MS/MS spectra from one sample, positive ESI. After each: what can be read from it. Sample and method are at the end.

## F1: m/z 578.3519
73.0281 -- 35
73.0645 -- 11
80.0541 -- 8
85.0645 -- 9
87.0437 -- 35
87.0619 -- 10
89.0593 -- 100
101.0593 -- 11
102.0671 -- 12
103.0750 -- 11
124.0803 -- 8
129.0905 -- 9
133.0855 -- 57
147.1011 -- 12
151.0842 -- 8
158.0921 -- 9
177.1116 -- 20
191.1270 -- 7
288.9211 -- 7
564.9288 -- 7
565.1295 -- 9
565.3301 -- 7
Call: Tentative formulas, best first: C28H52NO11+ (score 0.82, explains 75%); C29H48N5O7+ (score 0.17, explains 78%). The first would be C28H48O11 as [M+NH4]+. Assuming C28H52NO11+: assigned ions: 191.1270 C9H19O4+, 177.1116 C8H17O4+, 147.1011 C7H15O3+, 129.0905 C7H13O2+, 103.0750 C5H11O2+, 101.0593 C5H9O2+, 89.0593 C4H9O2+, 87.0437 C4H7O2+, 85.0645 C5H9O+, 73.0645 C4H9O+, 73.0281 C3H5O2+. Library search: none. RT = 366 s

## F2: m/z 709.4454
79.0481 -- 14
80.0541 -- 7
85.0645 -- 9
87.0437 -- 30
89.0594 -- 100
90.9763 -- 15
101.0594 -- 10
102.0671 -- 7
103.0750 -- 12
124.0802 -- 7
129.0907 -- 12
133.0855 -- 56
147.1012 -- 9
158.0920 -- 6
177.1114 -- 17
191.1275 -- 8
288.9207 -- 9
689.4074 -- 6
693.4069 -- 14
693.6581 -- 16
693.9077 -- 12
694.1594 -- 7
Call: Low-mass fragments fit 158.0920 C6H12N3O2+, 147.1012 C7H15O3+, 129.0907 C7H13O2+, 103.0750 C5H11O2+, 101.0594 C5H9O2+, 89.0594 C4H9O2+, 87.0437 C4H7O2+, 85.0645 C5H9O+. Possible markers: 89.0594 (polyethylene glycol unit). No formula scored well. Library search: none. RT = 367 s

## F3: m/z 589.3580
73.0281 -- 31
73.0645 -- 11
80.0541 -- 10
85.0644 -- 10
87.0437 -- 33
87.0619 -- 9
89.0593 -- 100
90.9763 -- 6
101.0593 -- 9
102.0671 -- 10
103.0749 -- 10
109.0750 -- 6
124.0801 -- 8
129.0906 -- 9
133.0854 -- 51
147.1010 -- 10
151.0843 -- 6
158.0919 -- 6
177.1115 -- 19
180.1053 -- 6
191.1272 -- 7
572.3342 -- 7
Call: Low-mass fragments fit 158.0919 C6H12N3O2+, 147.1010 C7H15O3+, 129.0906 C7H13O2+, 103.0749 C5H11O2+, 101.0593 C5H9O2+, 89.0593 C4H9O2+, 87.0437 C4H7O2+, 85.0644 C5H9O+, 73.0645 C4H9O+, 73.0281 C3H5O2+. Possible markers: 89.0593 (polyethylene glycol unit). Tentative formulas, best first: C31H49N4O7+ (score 0.30, explains 75%). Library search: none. RT = 367 s

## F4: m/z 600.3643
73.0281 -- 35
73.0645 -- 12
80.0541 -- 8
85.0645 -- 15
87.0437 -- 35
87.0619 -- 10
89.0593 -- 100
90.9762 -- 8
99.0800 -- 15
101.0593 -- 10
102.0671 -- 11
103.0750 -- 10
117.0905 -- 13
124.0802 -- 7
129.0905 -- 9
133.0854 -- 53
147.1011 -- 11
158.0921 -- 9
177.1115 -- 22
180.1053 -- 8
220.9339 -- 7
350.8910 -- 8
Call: Tentative formulas, best first: C31H55NO8P+ (score 0.85, explains 82%). Assuming C31H55NO8P+: fragments: 147.1011 C7H15O3+, 129.0905 C7H13O2+, 117.0905 C6H13O2+, 103.0750 C5H11O2+, 101.0593 C5H9O2+, 99.0800 C6H11O+, 87.0437 C4H7O2+, 85.0645 C5H9O+, 73.0645 C4H9O+, 73.0281 C3H5O2+. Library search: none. RT = 367 s

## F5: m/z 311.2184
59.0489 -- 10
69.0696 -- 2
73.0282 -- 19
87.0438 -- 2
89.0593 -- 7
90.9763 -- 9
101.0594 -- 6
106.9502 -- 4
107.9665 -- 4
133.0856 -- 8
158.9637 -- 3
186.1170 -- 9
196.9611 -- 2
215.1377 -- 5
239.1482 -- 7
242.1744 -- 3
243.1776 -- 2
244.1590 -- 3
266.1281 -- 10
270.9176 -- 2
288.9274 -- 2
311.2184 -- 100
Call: Low-mass fragments fit 101.0594 C5H9O2+, 89.0593 C4H9O2+, 87.0438 C4H7O2+, 73.0282 C3H5O2+, 69.0696 C5H9+, 59.0489 C3H7O+. Possible markers: 89.0593 (polyethylene glycol unit). No formula scored well. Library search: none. RT = 368 s

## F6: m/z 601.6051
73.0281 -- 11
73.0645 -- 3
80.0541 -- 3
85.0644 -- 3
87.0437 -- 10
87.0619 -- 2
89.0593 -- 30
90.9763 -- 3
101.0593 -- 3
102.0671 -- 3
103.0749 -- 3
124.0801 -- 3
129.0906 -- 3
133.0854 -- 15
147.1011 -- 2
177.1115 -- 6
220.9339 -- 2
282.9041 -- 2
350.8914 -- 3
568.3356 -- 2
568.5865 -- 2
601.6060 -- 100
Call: Low-mass fragments fit 147.1011 C7H15O3+, 129.0906 C7H13O2+, 103.0749 C5H11O2+, 101.0593 C5H9O2+, 89.0593 C4H9O2+, 87.0437 C4H7O2+, 85.0644 C5H9O+, 73.0645 C4H9O+, 73.0281 C3H5O2+. Possible markers: 89.0593 (polyethylene glycol unit). No formula scored well. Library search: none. RT = 369 s

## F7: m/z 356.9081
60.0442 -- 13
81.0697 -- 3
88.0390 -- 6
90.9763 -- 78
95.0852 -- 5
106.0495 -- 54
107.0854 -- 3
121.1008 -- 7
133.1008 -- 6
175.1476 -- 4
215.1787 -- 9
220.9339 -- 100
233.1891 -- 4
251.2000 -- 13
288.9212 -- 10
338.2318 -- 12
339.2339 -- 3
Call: Low-mass fragments fit 121.1008 C9H13+, 106.0495 C3H8NO3+, 88.0390 C3H6NO2+, 60.0442 C2H6NO+. No formula scored well. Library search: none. RT = 369 s

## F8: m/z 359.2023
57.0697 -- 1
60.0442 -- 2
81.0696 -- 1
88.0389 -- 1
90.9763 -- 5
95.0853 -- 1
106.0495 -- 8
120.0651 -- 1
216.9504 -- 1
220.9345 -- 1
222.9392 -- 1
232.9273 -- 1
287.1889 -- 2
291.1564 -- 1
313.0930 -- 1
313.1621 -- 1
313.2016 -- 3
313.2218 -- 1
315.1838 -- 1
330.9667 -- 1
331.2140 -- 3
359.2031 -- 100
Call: Best ion formula, uncertain: C16H32NaO7+. Another ion of the same compound would help confirm this. RT = 369 s

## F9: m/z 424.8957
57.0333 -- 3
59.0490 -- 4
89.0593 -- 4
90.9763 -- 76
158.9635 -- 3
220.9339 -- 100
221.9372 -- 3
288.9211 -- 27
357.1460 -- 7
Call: Likely inorganic or metal-containing ion. This scan alone may not settle the call. Estimated probability 0.75. RT = 369 s

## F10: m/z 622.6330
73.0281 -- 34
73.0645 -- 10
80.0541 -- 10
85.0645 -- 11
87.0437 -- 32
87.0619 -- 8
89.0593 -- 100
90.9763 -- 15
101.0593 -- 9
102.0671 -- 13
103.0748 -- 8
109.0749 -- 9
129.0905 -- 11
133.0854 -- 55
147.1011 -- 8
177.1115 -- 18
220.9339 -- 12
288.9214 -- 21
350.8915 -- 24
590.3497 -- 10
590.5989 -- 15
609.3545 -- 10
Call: Low-mass fragments fit 147.1011 C7H15O3+, 129.0905 C7H13O2+, 103.0748 C5H11O2+, 101.0593 C5H9O2+, 89.0593 C4H9O2+, 87.0437 C4H7O2+, 85.0645 C5H9O+, 73.0645 C4H9O+, 73.0281 C3H5O2+. Possible markers: 89.0593 (polyethylene glycol unit). No formula scored well. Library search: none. RT = 370 s

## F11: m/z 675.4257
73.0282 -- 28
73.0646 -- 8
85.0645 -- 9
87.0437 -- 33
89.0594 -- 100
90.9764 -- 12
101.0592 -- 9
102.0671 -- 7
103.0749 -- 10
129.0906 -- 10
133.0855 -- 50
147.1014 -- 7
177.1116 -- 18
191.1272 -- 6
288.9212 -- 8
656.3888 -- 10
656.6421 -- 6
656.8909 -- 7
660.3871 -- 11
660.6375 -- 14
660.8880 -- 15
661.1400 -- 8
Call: Low-mass fragments fit 147.1014 C7H15O3+, 129.0906 C7H13O2+, 103.0749 C5H11O2+, 101.0592 C5H9O2+, 89.0594 C4H9O2+, 87.0437 C4H7O2+, 85.0645 C5H9O+, 73.0646 C4H9O+, 73.0282 C3H5O2+. Possible markers: 89.0594 (polyethylene glycol unit). No formula scored well. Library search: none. RT = 370 s

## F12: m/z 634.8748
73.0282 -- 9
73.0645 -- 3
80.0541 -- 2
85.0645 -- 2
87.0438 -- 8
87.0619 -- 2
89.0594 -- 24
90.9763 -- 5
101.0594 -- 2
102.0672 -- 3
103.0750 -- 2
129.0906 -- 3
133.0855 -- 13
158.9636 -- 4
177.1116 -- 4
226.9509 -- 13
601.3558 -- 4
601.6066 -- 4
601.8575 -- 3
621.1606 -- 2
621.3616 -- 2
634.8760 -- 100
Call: Low-mass fragments fit 129.0906 C7H13O2+, 103.0750 C5H11O2+, 101.0594 C5H9O2+, 89.0594 C4H9O2+, 87.0438 C4H7O2+, 85.0645 C5H9O+, 73.0645 C4H9O+, 73.0282 C3H5O2+. Possible markers: 89.0594 (polyethylene glycol unit). No formula scored well. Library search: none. RT = 370 s

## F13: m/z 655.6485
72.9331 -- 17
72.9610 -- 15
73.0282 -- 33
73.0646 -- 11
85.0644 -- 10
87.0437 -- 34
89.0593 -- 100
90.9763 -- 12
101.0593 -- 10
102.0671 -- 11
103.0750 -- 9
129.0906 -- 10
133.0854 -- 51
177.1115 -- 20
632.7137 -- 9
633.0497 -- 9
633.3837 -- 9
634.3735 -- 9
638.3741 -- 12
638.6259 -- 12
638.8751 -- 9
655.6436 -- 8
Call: Low-mass fragments fit 129.0906 C7H13O2+, 103.0750 C5H11O2+, 101.0593 C5H9O2+, 89.0593 C4H9O2+, 87.0437 C4H7O2+, 85.0644 C5H9O+, 73.0646 C4H9O+, 73.0282 C3H5O2+. Possible markers: 89.0593 (polyethylene glycol unit). No formula scored well. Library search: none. RT = 371 s

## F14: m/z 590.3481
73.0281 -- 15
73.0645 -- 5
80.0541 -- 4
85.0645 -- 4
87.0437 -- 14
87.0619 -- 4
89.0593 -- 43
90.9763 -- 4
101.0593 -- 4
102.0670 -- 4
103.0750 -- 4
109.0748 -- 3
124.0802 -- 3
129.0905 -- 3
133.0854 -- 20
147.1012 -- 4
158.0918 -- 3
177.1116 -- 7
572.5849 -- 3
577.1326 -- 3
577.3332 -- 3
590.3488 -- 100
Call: Low-mass fragments fit 158.0918 C6H12N3O2+, 147.1012 C7H15O3+, 129.0905 C7H13O2+, 103.0750 C5H11O2+, 101.0593 C5H9O2+, 89.0593 C4H9O2+, 87.0437 C4H7O2+, 85.0645 C5H9O+, 73.0645 C4H9O+, 73.0281 C3H5O2+. Possible markers: 89.0593 (polyethylene glycol unit). Tentative formulas, best first: C25H48N7O9+ (score 0.15, explains 71%). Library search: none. RT = 371 s

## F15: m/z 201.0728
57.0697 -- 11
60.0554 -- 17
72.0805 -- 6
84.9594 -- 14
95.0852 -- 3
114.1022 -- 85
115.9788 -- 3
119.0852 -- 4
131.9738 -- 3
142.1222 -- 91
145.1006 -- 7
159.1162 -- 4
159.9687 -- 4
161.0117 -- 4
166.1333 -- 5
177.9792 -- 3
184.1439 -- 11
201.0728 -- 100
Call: Low-mass fragments fit 57.0697 C4H9+. No formula scored well. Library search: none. RT = 371 s

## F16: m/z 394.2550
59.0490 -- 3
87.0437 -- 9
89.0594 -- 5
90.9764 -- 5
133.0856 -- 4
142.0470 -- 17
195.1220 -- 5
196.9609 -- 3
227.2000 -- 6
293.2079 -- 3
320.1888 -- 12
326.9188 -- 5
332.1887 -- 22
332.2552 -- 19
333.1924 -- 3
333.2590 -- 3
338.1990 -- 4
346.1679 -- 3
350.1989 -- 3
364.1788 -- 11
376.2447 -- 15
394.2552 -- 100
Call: Likely formula C20H37NO5 ([M+Na]+, ion C20H37NNaO5+). Estimated probability 1.00. RT = 371 s.
Annotated peaks: 394.2552: precursor; 376.2447: C20H35NNaO4+ loss of H2O; 332.2552: C19H35NNaO2+ loss of CH2O3; 293.2079: C16H30NaO3+ loss of C4H7NO2; 227.2000: C14H27O2+ loss of C6H10NNaO3; 195.1220: C8H19O5+ loss of C12H18NNa; 142.0470: C4H9NNaO3+; 87.0437: C4H7O2+; 59.0490: C3H7O+

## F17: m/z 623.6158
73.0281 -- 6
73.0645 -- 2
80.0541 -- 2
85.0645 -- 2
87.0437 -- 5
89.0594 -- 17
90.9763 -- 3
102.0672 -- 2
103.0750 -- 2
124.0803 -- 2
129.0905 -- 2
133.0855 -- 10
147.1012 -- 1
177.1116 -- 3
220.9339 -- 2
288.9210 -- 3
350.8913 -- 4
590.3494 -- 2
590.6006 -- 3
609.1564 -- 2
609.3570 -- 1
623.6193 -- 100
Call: Low-mass fragments fit 147.1012 C7H15O3+, 129.0905 C7H13O2+, 103.0750 C5H11O2+, 89.0594 C4H9O2+, 87.0437 C4H7O2+, 85.0645 C5H9O+, 73.0645 C4H9O+, 73.0281 C3H5O2+. Possible markers: 89.0594 (polyethylene glycol unit). No formula scored well. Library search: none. RT = 373 s

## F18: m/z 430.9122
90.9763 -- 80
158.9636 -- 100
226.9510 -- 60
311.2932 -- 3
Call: Reads as salt cluster ion (C6H6O12Na7+). Estimated probability 0.84. RT = 374 s

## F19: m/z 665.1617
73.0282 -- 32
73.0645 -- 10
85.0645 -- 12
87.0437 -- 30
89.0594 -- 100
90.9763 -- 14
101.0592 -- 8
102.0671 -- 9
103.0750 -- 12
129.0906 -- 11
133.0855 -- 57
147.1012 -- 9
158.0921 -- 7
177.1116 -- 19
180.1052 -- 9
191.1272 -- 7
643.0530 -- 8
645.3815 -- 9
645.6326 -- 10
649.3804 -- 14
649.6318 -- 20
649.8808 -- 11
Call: Low-mass fragments fit 158.0921 C6H12N3O2+, 147.1012 C7H15O3+, 129.0906 C7H13O2+, 103.0750 C5H11O2+, 101.0592 C5H9O2+, 89.0594 C4H9O2+, 87.0437 C4H7O2+, 85.0645 C5H9O+, 73.0645 C4H9O+, 73.0282 C3H5O2+. Possible markers: 89.0594 (polyethylene glycol unit). Tentative formulas, best first: C37H29O12+ (score 0.11, explains 67%). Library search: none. RT = 374 s

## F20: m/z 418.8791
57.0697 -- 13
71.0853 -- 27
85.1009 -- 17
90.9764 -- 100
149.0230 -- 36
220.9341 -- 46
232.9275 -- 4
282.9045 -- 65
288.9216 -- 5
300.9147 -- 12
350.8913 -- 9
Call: Likely inorganic or metal-containing ion. Estimated probability 0.80. RT = 374 s

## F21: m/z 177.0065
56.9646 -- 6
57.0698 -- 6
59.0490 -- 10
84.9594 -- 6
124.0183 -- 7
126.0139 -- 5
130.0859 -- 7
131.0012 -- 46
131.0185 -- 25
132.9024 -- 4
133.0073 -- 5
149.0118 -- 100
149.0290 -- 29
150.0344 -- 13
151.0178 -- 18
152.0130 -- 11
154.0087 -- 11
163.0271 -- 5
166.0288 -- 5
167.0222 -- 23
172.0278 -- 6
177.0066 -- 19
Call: Reads as calcium adduct ion (CaC5H8NO2Na+). Estimated probability 0.69. RT = 376 s

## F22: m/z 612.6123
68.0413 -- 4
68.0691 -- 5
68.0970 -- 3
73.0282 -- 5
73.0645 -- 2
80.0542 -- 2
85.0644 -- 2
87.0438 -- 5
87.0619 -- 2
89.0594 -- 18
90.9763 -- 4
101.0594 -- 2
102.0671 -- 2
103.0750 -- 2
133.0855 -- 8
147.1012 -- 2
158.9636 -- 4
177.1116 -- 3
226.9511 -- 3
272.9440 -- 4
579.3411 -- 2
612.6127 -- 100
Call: Low-mass fragments fit 147.1012 C7H15O3+, 103.0750 C5H11O2+, 101.0594 C5H9O2+, 89.0594 C4H9O2+, 87.0438 C4H7O2+, 85.0644 C5H9O+, 73.0645 C4H9O+, 73.0282 C3H5O2+. Possible markers: 89.0594 (polyethylene glycol unit). No formula scored well. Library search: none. RT = 376 s

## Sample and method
Species: Archangium primigenium
Mass spectrometer: Orbitrap Fusion
Method: Orbitrap Fusion
Dataset: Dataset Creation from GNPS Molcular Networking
